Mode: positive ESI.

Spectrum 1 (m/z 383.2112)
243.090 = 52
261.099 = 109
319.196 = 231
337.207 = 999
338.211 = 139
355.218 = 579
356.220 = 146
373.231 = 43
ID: Mass differences fit CO to 355.218, CH2O2 to 337.207, CH2O2 + H2O to 319.196. Ranked ion formulas (unconfirmed): C17H35O7S+, score 0.26. It comes off at 7.1 min.

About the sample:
Sample origin: Mus musculus
MS platform: maXis
Preparation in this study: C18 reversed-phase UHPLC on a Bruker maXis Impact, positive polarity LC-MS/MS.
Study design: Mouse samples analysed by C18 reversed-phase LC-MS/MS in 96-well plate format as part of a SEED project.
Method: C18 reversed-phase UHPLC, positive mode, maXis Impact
Data set: SEED - select analysis files
MassIVE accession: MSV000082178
